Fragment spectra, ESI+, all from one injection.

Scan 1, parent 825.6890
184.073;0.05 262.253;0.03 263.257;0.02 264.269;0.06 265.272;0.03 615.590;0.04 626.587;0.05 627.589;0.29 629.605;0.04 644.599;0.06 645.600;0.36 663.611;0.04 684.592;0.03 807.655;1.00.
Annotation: Tentative composition C48H93N2O8+. Another ion of the same compound would help confirm this. It comes off at 7.4 min.
Peak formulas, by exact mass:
  264.269 = C18H34N+
  627.589 = C39H79O5+
  644.599 = C42H78NO3+
  807.655 = C48H89NO8+•

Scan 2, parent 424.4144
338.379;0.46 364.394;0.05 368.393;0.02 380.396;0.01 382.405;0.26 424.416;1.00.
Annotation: Tentative composition C27H54NO2+. It comes off at 7.2 min.
Peak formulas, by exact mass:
  338.379 = C23H48N+
  364.394 = C25H50N+
  382.405 = C25H52NO+
  424.416 = C27H54NO2+ precursor

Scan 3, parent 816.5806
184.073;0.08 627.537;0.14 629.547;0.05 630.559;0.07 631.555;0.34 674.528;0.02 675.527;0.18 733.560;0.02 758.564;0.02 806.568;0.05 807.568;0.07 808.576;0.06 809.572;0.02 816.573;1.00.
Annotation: Tentative composition C44H83NO10P+. This scan alone may not settle the call. It comes off at 6.1 min.
Peak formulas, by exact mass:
  184.073 = C5H15NO4P+
  627.537 = C41H71O4+
  630.559 = C37H77NO4P+
  674.528 = C41H73NO4P+
  758.564 = C42H81NO8P+
  816.573 = C44H83NO10P+ precursor

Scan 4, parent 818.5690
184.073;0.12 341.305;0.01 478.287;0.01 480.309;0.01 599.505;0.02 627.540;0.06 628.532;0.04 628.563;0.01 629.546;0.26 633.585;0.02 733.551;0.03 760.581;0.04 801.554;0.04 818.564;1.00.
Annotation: Tentative composition C47H81NO8P+. Class: Glycerophospholipids. It comes off at 6.0 min.
Peak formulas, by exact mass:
  184.073 = C5H15NO4P+
  341.305 = C21H41O3+
  599.505 = C39H67O4+
  628.532 = C40H70NO4+
  733.551 = C44H78O6P+
  818.564 = C47H81NO8P+ precursor

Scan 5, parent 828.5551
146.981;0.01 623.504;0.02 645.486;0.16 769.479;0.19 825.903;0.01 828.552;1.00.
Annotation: Probably PC 38:6, C46H80NO8P, as [M+Na]+. Another ion of the same compound would help confirm this. It comes off at 6.1 min.
Peak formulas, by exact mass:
  769.479 = C43H71NaO8P+
  828.552 = C46H80NNaO8P+ precursor

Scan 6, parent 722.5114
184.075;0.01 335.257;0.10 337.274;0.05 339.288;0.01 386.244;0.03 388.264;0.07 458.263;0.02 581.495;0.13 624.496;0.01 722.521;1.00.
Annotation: Neutral losses: C2H8NO4P to 581.495. Candidate ion formulas, none certain: C41H73NO7P+ 0.55. Top candidate: [M+H]+ of C41H72NO7P. Under C41H73NO7P+: fragments: 581.495 C39H65O3+, 458.263 C23H41NO6P+, 388.264 C27H34NO+, 386.244 C20H37NO4P+, 337.274 C21H37O3+, 335.257 C21H35O3+, 184.075 C12H10NO+. It comes off at 6.0 min.

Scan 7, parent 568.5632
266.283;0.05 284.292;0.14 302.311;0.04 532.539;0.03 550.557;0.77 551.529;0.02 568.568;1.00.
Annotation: Probably Cer 36:0;O2, C36H73NO3, as [M+H]+. It comes off at 7.0 min.
Peak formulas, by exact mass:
  266.283 = C18H36N+
  550.557 = C36H72NO2+
  568.568 = C36H74NO3+ precursor

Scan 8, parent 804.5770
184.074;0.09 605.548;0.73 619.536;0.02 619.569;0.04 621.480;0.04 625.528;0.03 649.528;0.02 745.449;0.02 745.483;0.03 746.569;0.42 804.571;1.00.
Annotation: Likely formula C43H82NO10P ([M+H]+, ion C43H83NO10P+). It comes off at 6.5 min.
Peak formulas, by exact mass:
  184.074 = C5H15NO4P+
  605.548 = C39H73O4+
  619.569 = C40H75O4+
  746.569 = C41H81NO8P+
  804.571 = C43H83NO10P+ precursor
Structure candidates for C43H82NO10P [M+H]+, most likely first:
  CCCCCCCCC=CCCCCCCCC(=O)OC(COC(=O)CCCCCCCCCCCCCCCCC)COP(=O)(O)OCCNCC(=O)O (0.20)
  PT(18:0/18:1(9Z)), CCCCCCCCC=CCCCCCCCC(=O)OC(COC(=O)CCCCCCCCCCCCCCCCC)COP(=O)(O)OC(C)C(N)C(=O)O (0.07)
  other (0.73)

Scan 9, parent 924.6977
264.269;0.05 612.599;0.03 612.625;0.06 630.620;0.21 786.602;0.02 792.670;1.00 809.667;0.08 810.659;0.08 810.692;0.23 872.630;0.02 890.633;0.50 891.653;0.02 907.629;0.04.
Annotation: Tentative composition C48H98N3O11S+. Another ion of the same compound would help confirm this. It comes off at 6.8 min.
Peak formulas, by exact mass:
  264.269 = C18H34N+
  630.620 = C42H80NO2+
  810.692 = C47H92N3O7+

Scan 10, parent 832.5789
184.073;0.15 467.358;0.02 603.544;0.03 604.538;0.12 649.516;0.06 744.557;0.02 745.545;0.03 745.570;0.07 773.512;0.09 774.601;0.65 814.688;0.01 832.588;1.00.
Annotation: Tentative composition C46H84NNaO8P+. This scan alone may not settle the call. It comes off at 6.9 min.

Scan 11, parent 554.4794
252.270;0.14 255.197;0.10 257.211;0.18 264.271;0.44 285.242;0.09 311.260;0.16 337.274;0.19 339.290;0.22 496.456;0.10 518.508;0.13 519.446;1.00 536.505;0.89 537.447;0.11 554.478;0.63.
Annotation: Ion formula C33H64NO5+; adduct and structure open. This scan alone may not settle the call. It comes off at 6.5 min.

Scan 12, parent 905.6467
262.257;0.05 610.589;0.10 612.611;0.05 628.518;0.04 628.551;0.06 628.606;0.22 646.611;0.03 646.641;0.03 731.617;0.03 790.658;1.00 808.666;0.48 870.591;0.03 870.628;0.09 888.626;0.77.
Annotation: A weak lead: SHexCer 42:3;O2, C48H89NO11S, [M+NH4]+. It comes off at 6.4 min.
Peak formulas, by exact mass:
  628.518 = C36H70NO7+
  628.551 = C37H74NO6+
  790.658 = C45H92NO7S+
  808.666 = C48H90NO8+
  888.626 = C48H90NO11S+

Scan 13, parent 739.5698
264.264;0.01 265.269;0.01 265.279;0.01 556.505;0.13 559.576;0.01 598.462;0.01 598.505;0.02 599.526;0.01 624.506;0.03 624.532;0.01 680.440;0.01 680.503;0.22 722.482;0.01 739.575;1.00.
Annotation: Likely formula C40H81N2O6P ([M+Na]+, ion C40H81N2NaO6P+). Class: Sphingolipids. It comes off at 6.2 min.
Peak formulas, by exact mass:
  264.264 = C16H35NNa+
  598.462 = C34H65NO5P+
  624.506 = C35H72NNaO4P+
  680.503 = C37H72NNaO6P+
  739.575 = C40H81N2NaO6P+ precursor

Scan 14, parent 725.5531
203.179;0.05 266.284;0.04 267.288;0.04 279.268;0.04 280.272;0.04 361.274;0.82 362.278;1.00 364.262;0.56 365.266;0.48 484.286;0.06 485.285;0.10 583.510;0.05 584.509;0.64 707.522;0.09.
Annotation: Tentative composition C42H78O7P+. Another ion of the same compound would help confirm this. It comes off at 6.7 min.
Peak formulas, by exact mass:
  203.179 = C15H23+
  361.274 = C23H37O3+
  364.262 = C22H36O4+•
  583.510 = C39H67O3+

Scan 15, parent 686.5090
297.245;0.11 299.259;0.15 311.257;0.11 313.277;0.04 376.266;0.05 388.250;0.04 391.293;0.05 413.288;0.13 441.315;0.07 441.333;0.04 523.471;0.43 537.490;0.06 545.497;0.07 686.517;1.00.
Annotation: Likely formula C38H72NO7P ([M+H]+, ion C38H73NO7P+). Class: Glycerophospholipids. This scan alone may not settle the call. It comes off at 6.5 min.
Peak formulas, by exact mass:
  297.245 = C21H31N+•
  299.259 = C18H35O3+
  311.257 = C19H35O3+
  376.266 = C26H34NO+
  441.315 = C25H46O4P+
  441.333 = C22H50O6P+
  523.471 = C33H63O4+
  537.490 = C34H65O4+
  686.517 = C38H73NO7P+ precursor

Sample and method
Organism or sample type: Mus musculus
Sample: time: 24 weeks of age; strain: C57BL/6; treatment: high-fat diet; material: dorsal root ganglia
Dataset: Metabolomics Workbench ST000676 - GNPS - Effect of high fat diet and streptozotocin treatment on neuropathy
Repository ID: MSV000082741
